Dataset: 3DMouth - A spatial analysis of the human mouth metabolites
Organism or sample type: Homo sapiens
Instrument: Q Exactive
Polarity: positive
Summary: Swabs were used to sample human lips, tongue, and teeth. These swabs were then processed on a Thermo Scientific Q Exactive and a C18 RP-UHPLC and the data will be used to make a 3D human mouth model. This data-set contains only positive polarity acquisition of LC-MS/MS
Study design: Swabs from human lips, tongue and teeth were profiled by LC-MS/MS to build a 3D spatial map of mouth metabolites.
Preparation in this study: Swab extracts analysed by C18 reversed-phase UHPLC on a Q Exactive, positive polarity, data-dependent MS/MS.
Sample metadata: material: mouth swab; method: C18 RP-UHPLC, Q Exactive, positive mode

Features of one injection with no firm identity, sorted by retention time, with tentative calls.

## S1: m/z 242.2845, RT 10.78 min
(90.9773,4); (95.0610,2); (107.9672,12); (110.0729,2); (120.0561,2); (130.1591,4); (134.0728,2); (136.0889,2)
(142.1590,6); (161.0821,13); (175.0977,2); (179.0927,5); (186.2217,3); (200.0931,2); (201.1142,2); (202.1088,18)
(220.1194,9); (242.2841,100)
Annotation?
Tentative composition C16H36N+.

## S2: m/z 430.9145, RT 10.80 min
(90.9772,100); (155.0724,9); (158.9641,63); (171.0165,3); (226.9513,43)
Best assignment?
Reads as inorganic or metal-containing ion. Confidence 0.80.

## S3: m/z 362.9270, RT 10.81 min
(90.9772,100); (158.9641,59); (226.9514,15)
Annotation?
Reads as salt cluster ion (C5H5O10Na6+). Confidence 0.94.

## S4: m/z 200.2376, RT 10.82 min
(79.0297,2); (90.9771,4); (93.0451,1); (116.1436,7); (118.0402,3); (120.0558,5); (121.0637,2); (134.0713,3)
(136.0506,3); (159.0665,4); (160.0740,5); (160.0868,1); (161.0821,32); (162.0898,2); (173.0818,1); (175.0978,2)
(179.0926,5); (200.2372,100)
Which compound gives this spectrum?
Tentative composition C13H30N+. This scan alone may not settle the call.

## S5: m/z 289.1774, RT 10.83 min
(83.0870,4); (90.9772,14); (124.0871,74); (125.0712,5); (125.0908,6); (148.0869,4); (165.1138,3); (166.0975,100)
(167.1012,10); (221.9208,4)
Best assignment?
Ion C14H21N6O+, likely [M+H]+ of C14H20N6O; structure open. This scan alone may not settle the call. Confidence 0.81.
Annotated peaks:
  83.0870 C6H11+
  124.0871 C6H10N3+
  125.0712 C6H9N2O+
  166.0975 C8H12N3O+

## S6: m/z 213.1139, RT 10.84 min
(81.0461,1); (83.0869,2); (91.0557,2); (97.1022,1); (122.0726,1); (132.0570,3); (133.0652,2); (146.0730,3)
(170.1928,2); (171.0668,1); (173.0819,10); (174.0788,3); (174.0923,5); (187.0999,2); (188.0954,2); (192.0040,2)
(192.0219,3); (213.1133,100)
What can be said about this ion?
Tentative composition C12H13N4+. This ion alone may not settle the call. Confidence 0.72.
Annotated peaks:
  81.0461 C4H5N2+
  91.0557 C7H7+
  122.0726 C6H8N3+
  132.0570 C7H6N3+
  146.0730 C8H8N3+
  171.0668 C9H7N4+
  173.0819 C9H9N4+
  187.0999 C10H11N4+
  213.1133 C12H13N4+ (precursor)

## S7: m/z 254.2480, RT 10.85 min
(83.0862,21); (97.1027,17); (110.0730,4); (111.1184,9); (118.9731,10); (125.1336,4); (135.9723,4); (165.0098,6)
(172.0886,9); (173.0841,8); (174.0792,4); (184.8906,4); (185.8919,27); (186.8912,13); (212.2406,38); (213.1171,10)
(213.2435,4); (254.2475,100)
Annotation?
Tentative composition C16H32NO+.

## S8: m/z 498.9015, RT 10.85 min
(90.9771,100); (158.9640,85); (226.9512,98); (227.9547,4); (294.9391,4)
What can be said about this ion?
Reads as salt cluster ion (C7H3O10F6Na6+). Confidence 0.96.

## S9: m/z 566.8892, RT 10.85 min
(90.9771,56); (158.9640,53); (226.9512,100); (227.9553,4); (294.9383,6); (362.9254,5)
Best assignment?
Reads as inorganic or metal-containing ion. Confidence 0.80.

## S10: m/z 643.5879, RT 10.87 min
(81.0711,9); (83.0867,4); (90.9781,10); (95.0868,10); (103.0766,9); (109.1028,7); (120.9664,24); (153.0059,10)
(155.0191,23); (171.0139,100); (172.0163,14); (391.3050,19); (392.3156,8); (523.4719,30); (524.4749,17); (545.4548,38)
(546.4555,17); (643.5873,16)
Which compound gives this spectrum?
By mass alone: 109.1028 C8H13+, 103.0766 C5H11O2+, 95.0868 C7H11+, 81.0711 C6H9+. Formula: undetermined. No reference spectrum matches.

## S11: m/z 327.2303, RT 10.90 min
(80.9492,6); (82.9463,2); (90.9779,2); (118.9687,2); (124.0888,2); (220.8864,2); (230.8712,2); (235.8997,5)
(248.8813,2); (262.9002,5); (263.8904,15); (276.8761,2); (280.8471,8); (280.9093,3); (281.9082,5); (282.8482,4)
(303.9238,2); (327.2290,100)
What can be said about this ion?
Tentative composition C20H32NaO2+. This ion alone may not settle the call.

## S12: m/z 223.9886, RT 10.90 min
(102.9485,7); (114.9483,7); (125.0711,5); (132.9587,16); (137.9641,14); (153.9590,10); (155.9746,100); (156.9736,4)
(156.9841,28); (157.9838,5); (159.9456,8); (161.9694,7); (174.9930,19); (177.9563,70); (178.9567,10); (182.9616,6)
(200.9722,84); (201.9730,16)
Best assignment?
Reads as inorganic or metal-containing ion. Confidence 0.80.

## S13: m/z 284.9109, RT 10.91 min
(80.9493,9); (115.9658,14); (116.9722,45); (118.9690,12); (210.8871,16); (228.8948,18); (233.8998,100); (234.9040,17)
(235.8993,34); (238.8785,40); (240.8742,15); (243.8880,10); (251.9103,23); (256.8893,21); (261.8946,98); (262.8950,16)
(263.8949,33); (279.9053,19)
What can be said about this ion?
Reads as inorganic or metal-containing ion. Confidence 0.80.

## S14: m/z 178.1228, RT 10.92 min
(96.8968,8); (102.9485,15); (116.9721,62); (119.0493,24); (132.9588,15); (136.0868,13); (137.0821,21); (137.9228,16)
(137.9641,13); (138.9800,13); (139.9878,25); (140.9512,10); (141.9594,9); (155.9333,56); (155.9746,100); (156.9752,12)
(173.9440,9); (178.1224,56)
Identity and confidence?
Tentative composition C11H16NO+. Much of the strong signal is not assigned to this ion.

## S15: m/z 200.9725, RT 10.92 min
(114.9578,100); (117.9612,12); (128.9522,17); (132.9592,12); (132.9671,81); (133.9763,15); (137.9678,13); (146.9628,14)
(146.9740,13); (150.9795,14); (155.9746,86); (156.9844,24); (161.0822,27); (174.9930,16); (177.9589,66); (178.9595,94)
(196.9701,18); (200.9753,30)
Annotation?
Reads as inorganic or metal-containing ion. Confidence 0.80.

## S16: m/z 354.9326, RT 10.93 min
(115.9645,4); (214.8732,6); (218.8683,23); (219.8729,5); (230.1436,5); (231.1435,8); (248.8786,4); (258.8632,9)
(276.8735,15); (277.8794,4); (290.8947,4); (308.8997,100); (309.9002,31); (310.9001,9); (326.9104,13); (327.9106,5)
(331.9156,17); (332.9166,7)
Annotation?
Reads as inorganic or metal-containing ion. Confidence 0.80.

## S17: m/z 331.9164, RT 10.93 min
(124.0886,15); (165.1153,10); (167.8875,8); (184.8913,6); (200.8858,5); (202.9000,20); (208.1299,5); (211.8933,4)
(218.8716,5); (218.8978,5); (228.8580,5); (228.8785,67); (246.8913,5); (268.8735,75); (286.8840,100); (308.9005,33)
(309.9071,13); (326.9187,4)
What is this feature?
Reads as inorganic or metal-containing ion. Confidence 0.80.

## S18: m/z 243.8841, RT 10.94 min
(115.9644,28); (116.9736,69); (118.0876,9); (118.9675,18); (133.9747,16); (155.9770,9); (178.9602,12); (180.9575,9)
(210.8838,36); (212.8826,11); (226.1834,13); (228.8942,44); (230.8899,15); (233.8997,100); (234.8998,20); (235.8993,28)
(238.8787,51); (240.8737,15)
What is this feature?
Reads as inorganic or metal-containing ion. Confidence 0.80.

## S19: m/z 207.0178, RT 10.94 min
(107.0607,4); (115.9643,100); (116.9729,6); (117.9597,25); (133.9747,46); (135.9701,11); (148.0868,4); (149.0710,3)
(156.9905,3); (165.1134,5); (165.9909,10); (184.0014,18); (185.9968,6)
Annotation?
Reads as inorganic or metal-containing ion. Confidence 0.80.

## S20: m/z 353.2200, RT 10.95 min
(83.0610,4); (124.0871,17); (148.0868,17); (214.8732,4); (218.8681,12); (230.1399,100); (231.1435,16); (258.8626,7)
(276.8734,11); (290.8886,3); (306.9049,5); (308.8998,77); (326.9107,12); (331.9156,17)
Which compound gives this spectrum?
Reads as magnesium adduct ion (MgC13H35N3O4S+). Confidence 0.71.

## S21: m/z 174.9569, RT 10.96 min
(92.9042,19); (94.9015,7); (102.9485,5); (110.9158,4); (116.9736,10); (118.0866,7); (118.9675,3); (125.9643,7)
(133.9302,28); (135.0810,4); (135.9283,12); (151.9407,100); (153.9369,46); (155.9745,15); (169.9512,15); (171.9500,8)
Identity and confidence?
Reads as inorganic or metal-containing ion. Confidence 0.80.

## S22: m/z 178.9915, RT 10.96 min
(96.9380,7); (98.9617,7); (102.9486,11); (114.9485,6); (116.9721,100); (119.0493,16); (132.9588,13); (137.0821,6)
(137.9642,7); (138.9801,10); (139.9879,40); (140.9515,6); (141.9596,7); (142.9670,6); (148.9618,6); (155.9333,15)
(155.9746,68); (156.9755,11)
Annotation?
Reads as inorganic or metal-containing ion. Confidence 0.80.

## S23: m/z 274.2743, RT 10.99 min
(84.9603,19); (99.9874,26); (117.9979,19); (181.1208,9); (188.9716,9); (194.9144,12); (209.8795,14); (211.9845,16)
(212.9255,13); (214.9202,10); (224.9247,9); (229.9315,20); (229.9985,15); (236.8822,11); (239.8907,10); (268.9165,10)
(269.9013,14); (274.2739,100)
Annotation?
Tentative composition C16H36NO2+. Much of the strong signal is not assigned to this ion.

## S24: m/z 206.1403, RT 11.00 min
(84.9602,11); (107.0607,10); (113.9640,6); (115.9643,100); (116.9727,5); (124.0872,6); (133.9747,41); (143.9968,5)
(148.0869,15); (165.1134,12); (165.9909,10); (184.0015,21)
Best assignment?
Ion formula C10H16N5+; adduct and structure open. This scan alone may not settle the call. Much of the strong signal is not assigned to this ion.

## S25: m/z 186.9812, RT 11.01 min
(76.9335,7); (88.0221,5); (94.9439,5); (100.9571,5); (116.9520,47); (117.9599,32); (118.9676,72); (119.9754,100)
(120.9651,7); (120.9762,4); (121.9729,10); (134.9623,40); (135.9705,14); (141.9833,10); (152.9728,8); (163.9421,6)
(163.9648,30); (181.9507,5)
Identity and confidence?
Reads as inorganic or metal-containing ion. Confidence 0.80.
